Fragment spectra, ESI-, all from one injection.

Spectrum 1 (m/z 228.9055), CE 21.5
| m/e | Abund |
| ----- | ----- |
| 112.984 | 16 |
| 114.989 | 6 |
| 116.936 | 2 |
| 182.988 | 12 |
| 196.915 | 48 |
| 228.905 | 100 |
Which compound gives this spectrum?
Likely inorganic or metal-containing ion. (p = 0.80). Retention 32.8 min.

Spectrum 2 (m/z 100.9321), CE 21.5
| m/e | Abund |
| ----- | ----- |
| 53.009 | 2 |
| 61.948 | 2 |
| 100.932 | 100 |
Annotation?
Likely inorganic or metal-containing ion. A better scan would help confirm this. (p = 0.77). Retention 32.8 min.

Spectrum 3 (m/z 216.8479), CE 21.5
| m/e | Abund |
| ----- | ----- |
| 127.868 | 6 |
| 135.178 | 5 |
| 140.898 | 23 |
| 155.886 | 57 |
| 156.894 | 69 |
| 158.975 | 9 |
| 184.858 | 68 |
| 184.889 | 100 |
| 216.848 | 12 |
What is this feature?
Likely inorganic or metal-containing ion. (p = 0.80) The spectrum may be mixed. Retention 32.8 min.

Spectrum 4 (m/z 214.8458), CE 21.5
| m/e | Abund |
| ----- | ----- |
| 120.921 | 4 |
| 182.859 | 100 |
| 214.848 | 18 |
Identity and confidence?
Likely inorganic or metal-containing ion. A better scan would help confirm this. (p = 0.78) The spectrum may be mixed. Retention 32.8 min.

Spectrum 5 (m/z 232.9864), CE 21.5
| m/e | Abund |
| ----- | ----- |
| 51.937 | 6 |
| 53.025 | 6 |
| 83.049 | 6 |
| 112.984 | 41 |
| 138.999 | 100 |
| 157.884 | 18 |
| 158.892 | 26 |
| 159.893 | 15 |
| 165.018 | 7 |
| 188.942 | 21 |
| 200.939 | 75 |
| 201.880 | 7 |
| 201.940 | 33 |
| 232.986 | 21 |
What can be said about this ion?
Likely inorganic or metal-containing ion. (p = 0.80) The spectrum may be mixed. Retention 32.8 min.

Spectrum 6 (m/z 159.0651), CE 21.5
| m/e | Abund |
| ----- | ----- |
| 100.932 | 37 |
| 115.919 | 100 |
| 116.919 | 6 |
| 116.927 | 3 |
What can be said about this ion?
Likely inorganic or metal-containing ion. (p = 0.80) The spectrum may be mixed. Retention 32.8 min.

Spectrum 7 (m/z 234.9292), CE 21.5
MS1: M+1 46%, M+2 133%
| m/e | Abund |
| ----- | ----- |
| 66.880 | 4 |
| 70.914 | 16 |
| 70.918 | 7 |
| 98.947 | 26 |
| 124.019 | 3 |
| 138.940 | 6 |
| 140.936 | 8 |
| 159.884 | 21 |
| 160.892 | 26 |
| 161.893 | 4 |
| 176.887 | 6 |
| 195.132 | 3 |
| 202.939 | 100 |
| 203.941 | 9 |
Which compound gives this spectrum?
Likely inorganic or metal-containing ion. (p = 0.80). Retention 32.8 min.

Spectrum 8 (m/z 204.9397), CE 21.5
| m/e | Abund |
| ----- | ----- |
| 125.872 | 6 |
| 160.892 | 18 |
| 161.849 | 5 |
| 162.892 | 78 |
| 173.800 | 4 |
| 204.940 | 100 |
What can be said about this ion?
Likely inorganic or metal-containing ion. (p = 0.80). Retention 32.8 min.

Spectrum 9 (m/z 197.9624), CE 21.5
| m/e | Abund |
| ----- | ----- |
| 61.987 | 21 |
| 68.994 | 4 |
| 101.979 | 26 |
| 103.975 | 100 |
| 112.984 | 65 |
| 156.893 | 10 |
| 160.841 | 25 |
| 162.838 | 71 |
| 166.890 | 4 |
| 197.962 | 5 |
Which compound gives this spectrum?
Likely inorganic or metal-containing ion. (p = 0.80). Retention 32.8 min.

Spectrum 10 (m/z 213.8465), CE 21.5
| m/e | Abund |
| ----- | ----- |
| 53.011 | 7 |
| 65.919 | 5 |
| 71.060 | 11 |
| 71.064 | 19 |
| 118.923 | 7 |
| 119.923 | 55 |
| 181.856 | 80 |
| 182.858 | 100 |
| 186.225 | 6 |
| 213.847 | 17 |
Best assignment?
Likely inorganic or metal-containing ion. (p = 0.80) The spectrum may be mixed. Retention 32.8 min.

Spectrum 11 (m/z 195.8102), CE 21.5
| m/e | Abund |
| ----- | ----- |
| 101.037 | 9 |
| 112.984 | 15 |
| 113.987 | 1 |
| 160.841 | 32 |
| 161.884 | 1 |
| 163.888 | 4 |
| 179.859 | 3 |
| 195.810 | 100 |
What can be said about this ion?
Likely inorganic or metal-containing ion. (p = 0.80). Retention 32.8 min.

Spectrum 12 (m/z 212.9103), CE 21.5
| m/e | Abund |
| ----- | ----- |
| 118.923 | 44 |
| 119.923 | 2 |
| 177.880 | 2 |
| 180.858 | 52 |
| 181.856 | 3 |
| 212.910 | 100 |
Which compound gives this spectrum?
Likely inorganic or metal-containing ion. (p = 0.80). Retention 32.8 min.

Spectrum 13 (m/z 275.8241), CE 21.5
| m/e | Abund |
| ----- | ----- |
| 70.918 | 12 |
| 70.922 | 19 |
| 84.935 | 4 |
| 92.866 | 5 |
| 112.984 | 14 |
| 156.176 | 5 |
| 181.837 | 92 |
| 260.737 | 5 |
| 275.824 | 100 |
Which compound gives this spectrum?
Likely inorganic or metal-containing ion. (p = 0.80). Retention 32.8 min.

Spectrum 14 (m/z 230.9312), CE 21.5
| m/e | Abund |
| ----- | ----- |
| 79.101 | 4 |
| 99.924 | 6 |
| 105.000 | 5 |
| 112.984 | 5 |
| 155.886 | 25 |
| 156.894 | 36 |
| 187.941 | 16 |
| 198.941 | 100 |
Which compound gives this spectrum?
Likely inorganic or metal-containing ion. (p = 0.80). Retention 32.8 min.

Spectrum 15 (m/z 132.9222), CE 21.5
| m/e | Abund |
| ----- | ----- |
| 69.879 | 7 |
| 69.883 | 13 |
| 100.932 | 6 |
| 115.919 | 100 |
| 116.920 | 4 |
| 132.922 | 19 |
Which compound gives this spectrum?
Likely inorganic or metal-containing ion. A better scan would help confirm this. (p = 0.78). Retention 32.8 min.

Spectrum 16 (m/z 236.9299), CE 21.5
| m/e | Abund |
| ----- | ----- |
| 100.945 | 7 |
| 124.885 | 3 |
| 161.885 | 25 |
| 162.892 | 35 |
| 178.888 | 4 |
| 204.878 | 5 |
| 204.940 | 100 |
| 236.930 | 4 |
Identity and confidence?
Likely inorganic or metal-containing ion. (p = 0.80). Retention 32.8 min.

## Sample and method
Organism: Solanum lycopersicum
Instrument: Thermo Q Exactive Plus Orbitrap
Study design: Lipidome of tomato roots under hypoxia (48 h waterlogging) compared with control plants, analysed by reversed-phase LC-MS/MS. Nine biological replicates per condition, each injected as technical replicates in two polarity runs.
This injection: extract: isopropanol/chloroform/methanol lipid extraction; treatment: hypoxia (48 h waterlogging); method: C30 reversed phase, negative mode; material: roots; strain: Moneymaker
Dataset: Hypoxia-driven dynamics of tomato root lipidome
Accession: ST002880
